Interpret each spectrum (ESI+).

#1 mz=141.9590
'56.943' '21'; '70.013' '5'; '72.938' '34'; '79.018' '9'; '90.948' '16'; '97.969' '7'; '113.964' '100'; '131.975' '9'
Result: Reads as inorganic or metal-containing ion. RT = 4.9 min

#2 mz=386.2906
'55.018' '9' = C3H3O+; '55.055' '14' = C4H7+; '67.055' '22' = C5H7+; '79.055' '11' = C6H7+; '81.034' '100' = C5H5O+; '81.070' '32' = C6H9+; '83.086' '17' = C6H11+; '91.054' '17' = C7H7+; '93.070' '17' = C7H9+; '95.049' '24' = C6H7O+; '95.086' '19' = C7H11+; '105.070' '14' = C8H9+; '107.049' '18' = C7H7O+; '107.086' '18' = C8H11+; '109.065' '13' = C7H9O+; '109.102' '21' = C8H13+; '119.086' '19' = C9H11+; '121.065' '21' = C8H9O+; '121.102' '14' = C9H13+; '131.086' '41' = C10H11+; '133.102' '14' = C10H13+; '135.081' '11' = C9H11O+; '135.117' '10' = C10H15+; '137.097' '10' = C9H13O+; '145.102' '11' = C11H13+; '147.117' '13' = C11H15+; '161.132' '9' = C12H17+; '173.133' '21' = C13H17+; '185.133' '12' = C14H17+; '191.144' '28' = C13H19O+; '193.123' '8' = C12H17O2+; '219.138' '19'; '233.154' '16'; '315.232' '43' = C21H31O2+ loss of H9NO3; '316.236' '20'; '333.243' '9' = C21H33O3+ loss of 2 H2O + NH3
Result: Likely formula C21H36O5 ([M+NH4]+, ion C21H40NO5+). RT = 4.8 min

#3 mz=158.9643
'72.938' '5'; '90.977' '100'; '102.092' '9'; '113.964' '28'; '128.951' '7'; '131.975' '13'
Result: Reads as inorganic or metal-containing ion. RT = 5.0 min

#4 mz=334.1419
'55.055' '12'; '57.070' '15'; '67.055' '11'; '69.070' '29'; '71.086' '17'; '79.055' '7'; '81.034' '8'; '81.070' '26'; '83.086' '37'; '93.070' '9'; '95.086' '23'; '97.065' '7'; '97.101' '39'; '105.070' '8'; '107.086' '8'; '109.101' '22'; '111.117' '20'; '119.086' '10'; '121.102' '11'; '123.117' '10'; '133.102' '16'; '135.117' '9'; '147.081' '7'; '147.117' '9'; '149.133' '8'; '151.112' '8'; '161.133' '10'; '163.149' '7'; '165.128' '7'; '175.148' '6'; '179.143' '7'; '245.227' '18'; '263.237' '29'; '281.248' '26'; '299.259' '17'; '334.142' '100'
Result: Small ions: 165.128 C11H17O+, 163.149 C12H19+, 161.133 C12H17+, 151.112 C10H15O+, 149.133 C11H17+, 147.117 C11H15+, 135.117 C10H15+, 133.102 C10H13+, 123.117 C9H15+, 121.102 C9H13+, 119.086 C9H11+, 111.117 C8H15+, 109.101 C8H13+, 107.086 C8H11+, 105.070 C8H9+, 97.101 C7H13+, 97.065 C6H9O+, 95.086 C7H11+, 93.070 C7H9+, 83.086 C6H11+, 81.070 C6H9+, 81.034 C5H5O+, 79.055 C6H7+, 71.086 C5H11+, 69.070 C5H9+, 67.055 C5H7+, 57.070 C4H9+, 55.055 C4H7+. RT = 5.0 min

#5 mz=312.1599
'69.070' '15' = C5H9+; '84.081' '8' = C5H10N+ tetrahydropyridinium (piperidine type); '86.097' '10' = C5H12N+; '112.076' '54' = C6H10NO+; '131.050' '9' = C9H7O+; '141.070' '19' = C11H9+; '161.060' '6' = C10H9O2+; '164.107' '5' = C10H14NO+; '169.065' '53' = C12H9O+; '170.068' '8'; '197.060' '19' = C13H9O2+; '199.076' '21' = C13H11O2+; '227.071' '100' = C14H11O3+ loss of C5H11N; '228.074' '18'; '312.160' '21' = precursor
Result: [M+H]+ of C19H21NO3, probably Piperettine, O=C(C=CC=CC=Cc1ccc2c(c1)OCO2)N1CCCCC1. Likely class: Benzodioxoles. RT = 5.0 min.
Possible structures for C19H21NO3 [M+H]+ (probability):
  0.72 Piperettine, O=C(C=CC=CC=Cc1ccc2c(c1)OCO2)N1CCCCC1
  0.28 other

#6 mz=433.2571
'69.034' '7' = C4H5O+; '81.070' '9' = C6H9+; '93.070' '5' = C7H9+; '95.086' '5' = C7H11+; '107.086' '12' = C8H11+; '111.044' '5' = C6H7O2+; '116.071' '5'; '119.086' '100' = C9H11+; '120.089' '21'; '135.081' '30' = C9H11O+; '136.084' '6'; '178.032' '5'; '331.225' '26' = C19H32NaO3+; '332.229' '5'; '333.240' '5' = C19H34NaO3+; '373.236' '9' = C21H34NaO4+ loss of C2H4O2; '433.258' '65' = precursor
Result: Likely formula C23H38O6 ([M+Na]+, ion C23H38NaO6+). RT = 4.8 min

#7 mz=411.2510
'55.029' '1'; '57.070' '1' = C4H9+; '67.055' '1' = C5H7+; '69.045' '1'; '69.070' '1' = C5H9+; '81.070' '2' = C6H9+; '98.984' '1'; '109.101' '1' = C8H13+; '116.907' '1'; '121.101' '1' = C9H13+; '122.150' '1'; '127.112' '1' = C8H15O+; '133.101' '1' = C10H13+; '135.081' '1' = C9H11O+; '135.117' '1' = C10H15+; '147.170' '1'; '319.744' '1'; '390.333' '1'; '411.251' '100' = precursor
Result: Ion formula probably C24H36NaO4+. RT = 4.8 min.
Possible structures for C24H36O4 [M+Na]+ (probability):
  0.07 CCCCCc1cc(O)c(CC=C(C)CCC=C(C)C)c(O)c1C(=O)OCC
  0.04 Dehydromerulinic acid A, CCCCCC=CCC=CCCCCCCCc1cc(O)cc(O)c1C(=O)O
  0.89 other

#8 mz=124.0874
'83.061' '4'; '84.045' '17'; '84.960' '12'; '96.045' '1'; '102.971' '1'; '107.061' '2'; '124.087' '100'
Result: Ion formula probably C6H10N3+. RT = 4.9 min

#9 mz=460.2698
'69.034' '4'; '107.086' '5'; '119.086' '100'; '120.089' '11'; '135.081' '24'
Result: Small ions: 135.081 C9H11O+, 119.086 C9H11+. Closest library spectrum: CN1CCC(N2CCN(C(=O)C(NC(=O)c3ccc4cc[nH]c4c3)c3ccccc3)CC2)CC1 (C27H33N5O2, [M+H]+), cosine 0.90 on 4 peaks; too weak to name it. RT = 4.8 min

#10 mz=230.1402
'55.055' '2' = C4H7+; '58.066' '3' = C3H8N+; '67.055' '7' = C5H7+; '69.070' '2' = C5H9+; '79.055' '5' = C6H7+; '81.070' '9' = C6H9+; '82.066' '3' = C5H8N+; '83.086' '2' = C6H11+; '86.097' '2' = C5H12N+; '91.054' '2' = C7H7+; '93.070' '10' = C7H9+; '95.086' '10' = C7H11+; '97.101' '2' = C7H13+; '105.070' '1' = C8H9+; '107.061' '1' = C6H7N2+; '107.086' '7' = C8H11+; '109.101' '6' = C8H13+; '119.086' '3' = C9H11+; '121.102' '17' = C9H13+; '123.117' '1'; '124.087' '5' = C6H10N3+; '133.102' '4'; '135.117' '25'; '136.121' '1'; '147.117' '4'; '148.087' '6' = C8H10N3+ loss of C4H6N2; '149.083' '2' = C7H9N4+ loss of C5H7N; '149.133' '16'; '150.136' '1'; '161.133' '5'; '175.149' '4'; '189.114' '3' = C10H13N4+ loss of C2H3N; '189.164' '1'; '230.140' '100' = precursor
Result: Likely formula C12H15N5 ([M+H]+, ion C12H16N5+). RT = 4.8 min.
Possible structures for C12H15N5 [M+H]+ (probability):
  0.06 Cc1cc(C)nc(Nc2nc(C)cc(C)n2)n1
  0.05 Cc1cc(Nc2cc(C)nc(C)n2)nc(C)n1
  0.89 other

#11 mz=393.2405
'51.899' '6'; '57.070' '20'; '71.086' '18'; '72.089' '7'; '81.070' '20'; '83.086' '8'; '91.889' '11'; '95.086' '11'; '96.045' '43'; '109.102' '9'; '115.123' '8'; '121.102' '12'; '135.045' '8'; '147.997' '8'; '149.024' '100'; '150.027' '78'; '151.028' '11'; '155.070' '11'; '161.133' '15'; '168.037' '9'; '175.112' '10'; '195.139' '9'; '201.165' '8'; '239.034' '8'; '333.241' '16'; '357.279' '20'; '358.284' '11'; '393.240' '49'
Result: Ion formula probably C21H38KO4+. This ion alone may not settle the call. RT = 5.0 min

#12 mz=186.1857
'55.935' '3'; '71.086' '12' = C5H11+; '75.936' '4'; '84.960' '3'; '100.967' '3'; '105.935' '3'; '115.955' '8'; '116.107' '62' = C6H14NO+ loss of C5H10; '116.952' '15'; '117.960' '8'; '118.968' '5'; '119.976' '12'; '132.957' '4'; '133.965' '3'; '134.963' '4'; '144.957' '3'; '162.967' '3'; '163.941' '3'; '163.965' '5'; '164.984' '4'; '186.186' '100' = precursor
Result: Likely formula C11H23NO ([M+H]+, ion C11H24NO+). RT = 4.9 min.
Possible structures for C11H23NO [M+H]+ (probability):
  0.08 CCC(C)CNC(=O)C(C)C(C)C (in silico)
  0.07 N-[(2S)-2-methylbutyl]hexanamide, CCCCCC(=O)NCC(C)CC
  0.06 3-methyl-N-(2-methylbutyl)pentanamide, CCC(C)CNC(=O)CC(C)CC
  0.03 N-pentylhexanamide, CCCCCNC(=O)CCCCC
  0.76 other

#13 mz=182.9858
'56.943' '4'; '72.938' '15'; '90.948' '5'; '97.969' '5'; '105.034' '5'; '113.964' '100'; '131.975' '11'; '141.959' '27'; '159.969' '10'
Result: Reads as inorganic or metal-containing ion. RT = 4.7 min

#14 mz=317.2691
'55.055' '43' = C4H7+; '57.070' '34' = C4H9+; '60.045' '24'; '67.055' '48' = C5H7+; '69.070' '93' = C5H9+; '71.086' '25' = C5H11+; '81.034' '19' = C5H5O+; '81.070' '82' = C6H9+; '83.086' '86' = C6H11+; '91.054' '25' = C7H7+; '93.070' '37' = C7H9+; '95.086' '81' = C7H11+; '97.065' '20' = C6H9O+; '97.101' '100' = C7H13+; '105.070' '23' = C8H9+; '107.086' '30' = C8H11+; '109.101' '48' = C8H13+; '111.117' '53' = C8H15+; '113.060' '46' = C6H9O2+; '119.086' '26' = C9H11+; '121.101' '42' = C9H13+; '123.117' '45' = C9H15+; '125.096' '18' = C8H13O+; '125.133' '18' = C9H17+; '133.102' '45' = C10H13+; '135.117' '28' = C10H15+; '137.097' '19' = C9H13O+; '145.102' '19' = C11H13+; '147.117' '47' = C11H15+; '149.133' '31' = C11H17+; '151.112' '20' = C10H15O+; '161.133' '35' = C12H17+; '163.148' '18' = C12H19+; '175.148' '27'; '245.227' '63' = C18H29+ loss of H8O4; '263.237' '45' = C18H31O+ loss of 3 H2O
Result: Likely 9,10-Dihydroxystearic acid, CCCCCCCCC(O)C(O)CCCCCCCC(=O)O or a close isomer (C18H36O4, [M+H]+). Likely class: Fatty Acyls. RT = 4.9 min

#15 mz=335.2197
'55.055' '2' = C4H7+; '67.055' '8' = C5H7+; '69.070' '3' = C5H9+; '79.054' '2' = C6H7+; '81.070' '8' = C6H9+; '83.049' '2' = C5H7O+; '83.086' '2' = C6H11+; '85.029' '11' = C4H5O2+; '87.044' '3' = C4H7O2+; '91.054' '2' = C7H7+; '93.070' '3' = C7H9+; '95.049' '2' = C6H7O+; '95.086' '6' = C7H11+; '103.039' '3' = C4H7O3+; '105.070' '2' = C8H9+; '107.086' '2' = C8H11+; '109.101' '3' = C8H13+; '113.060' '3' = C6H9O2+; '119.086' '2' = C9H11+; '121.102' '5' = C9H13+; '123.117' '2' = C9H15+; '131.086' '1' = C10H11+; '133.102' '3' = C10H13+; '135.117' '5' = C10H15+; '137.133' '2' = C10H17+; '145.102' '2' = C11H13+; '147.117' '2' = C11H15+; '149.133' '2' = C11H17+; '161.133' '2' = C12H17+; '195.100' '2' = C9H16NaO3+; '217.195' '4' = C16H25+; '231.211' '2' = C17H27+; '233.227' '3' = C17H29+; '289.253' '2'; '317.248' '8'; '335.220' '100' = precursor
Result: Ion formula probably C18H32NaO4+. RT = 4.9 min

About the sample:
Source: Homo sapiens
Instrument: Q Exactive
Extract: methanol-water (1:1)
Treatment: omnivore diet
Material: feces
Material form: aqueous
Method: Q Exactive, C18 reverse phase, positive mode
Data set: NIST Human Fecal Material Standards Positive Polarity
